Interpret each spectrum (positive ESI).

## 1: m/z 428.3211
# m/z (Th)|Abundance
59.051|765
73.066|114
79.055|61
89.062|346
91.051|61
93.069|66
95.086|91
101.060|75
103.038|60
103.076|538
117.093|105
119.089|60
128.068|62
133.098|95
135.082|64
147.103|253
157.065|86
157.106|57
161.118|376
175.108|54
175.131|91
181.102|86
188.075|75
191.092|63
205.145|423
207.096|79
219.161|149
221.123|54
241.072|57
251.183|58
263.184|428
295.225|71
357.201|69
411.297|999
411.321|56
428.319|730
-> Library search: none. Formula: undetermined. Mass differences fit NH3 to 411.297. By mass alone: 117.093 C6H13O2+, 95.086 C7H11+, 79.055 C6H7+. Retention 252 s.

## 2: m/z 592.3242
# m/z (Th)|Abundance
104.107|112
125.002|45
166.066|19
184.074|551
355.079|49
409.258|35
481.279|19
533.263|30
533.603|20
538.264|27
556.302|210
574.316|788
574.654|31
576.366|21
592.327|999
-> Likely formula C28H50NO10P ([M+H]+, ion C28H51NO10P+). Class: Fatty Acyls. Estimated probability 0.87. Retention 251 s.
Peak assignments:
- 104.107: C5H14NO+
- 125.002: C2H6O4P+
- 184.074: C5H15NO4P+
- 355.079: C12H20O10P+
- 409.258: C23H37O6+ (loss of C5H14NO4P)
- 556.302: C28H47NO8P+ (loss of 2 H2O)
- 574.316: C28H49NO9P+ (loss of H2O)
- 592.327: C28H51NO10P+ precursor
Possible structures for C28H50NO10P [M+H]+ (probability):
- 2-(prostaglandin E2)-glycero-3-phosphocholine, CCCCCC(O)C=CC1C(O)CC(=O)C1CC=CCCCC(=O)OC(CO)COP(=O)([O-])OCC[N+](C)(C)C (0.21)
- 2-(prostaglandin H2)-glycero-3-phosphocholine, CCCCCC(O)C=CC1C2CC(OO2)C1CC=CCCCC(=O)OC(CO)COP(=O)([O-])OCC[N+](C)(C)C (0.15)
- not listed (0.64)

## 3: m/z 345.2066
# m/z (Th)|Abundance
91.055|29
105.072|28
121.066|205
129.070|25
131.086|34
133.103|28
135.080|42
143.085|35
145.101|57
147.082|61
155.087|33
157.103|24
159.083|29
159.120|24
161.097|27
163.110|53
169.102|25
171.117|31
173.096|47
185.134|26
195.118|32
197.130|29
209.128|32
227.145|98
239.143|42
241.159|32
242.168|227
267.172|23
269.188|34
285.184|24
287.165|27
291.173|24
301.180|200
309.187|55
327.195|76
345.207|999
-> Likely formula C21H28O4 ([M+H]+, ion C21H29O4+). Class: Steroids and steroid derivatives. Estimated probability 0.85. Retention 252 s.
Peak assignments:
- 91.055: C7H7+
- 105.072: C8H9+
- 121.066: C8H9O+
- 129.070: C10H9+
- 131.086: C10H11+
- 143.085: C11H11+
- 145.101: C11H13+
- 147.082: C10H11O+ (loss of C11H18O3)
- 155.087: C12H11+ (loss of C9H18O4)
- 157.103: C12H13+ (loss of C9H16O4)
- 161.097: C11H13O+ (loss of C10H16O3)
- 169.102: C13H13+ (loss of C8H16O4)
- 171.117: C13H15+ (loss of C8H14O4)
- 173.096: C12H13O+ (loss of C9H16O3)
- 185.134: C14H17+ (loss of C7H12O4)
- 195.118: C15H15+ (loss of C6H14O4)
- 227.145: C16H19O+ (loss of C5H10O3)
- 239.143: C17H19O+ (loss of C4H10O3)
- 241.159: C17H21O+ (loss of C4H8O3)
- 285.184: C19H25O2+ (loss of C2H4O2)
- 287.165: C18H23O3+ (loss of C3H6O)
- 291.173: C21H23O+ (loss of 3 H2O)
- 301.180: C19H25O3+ (loss of C2H4O)
- 309.187: C21H25O2+ (loss of 2 H2O)
- 327.195: C21H27O3+ (loss of H2O)
- 345.207: C21H29O4+ precursor
Possible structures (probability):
- CC12CCC(=O)CC1=CCC1C2=CCC2(C)C1CCC2(O)C(=O)CO as [M+H]+ (0.22)
- 21-hydroxypregn-4-ene-3,11,20-trione, CC12CCC(=O)C=C1CCC1C2C(=O)CC2(C)C(C(=O)CO)CCC12 as [M+H]+ (0.18)
- Hydrocortisone, CC12CCC(=O)C=C1CCC1C2C(O)CC2(C)C1CCC2(O)C(=O)CO as [M+H-H2O]+ (0.10)
- 21-Deoxycortisone, CC(=O)C1(O)CCC2C3CCC4=CC(=O)CCC4(C)C3C(=O)CC21C as [M+H]+ (0.05)
- CC12CCC=CC1=CCC1C2C(=O)CC2(C)C1CCC2(O)C(=O)CO as [M+H]+ (0.04)
- not listed (0.41)

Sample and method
Source: Homo sapiens
Acquired on: Q-Tof Premier
Study design: Serum metabolomics of human samples analysed by LC-MS on a Q-Tof Premier.
Material: serum
Method: Q-Tof Premier
Dataset: serum metabolomics
Accession: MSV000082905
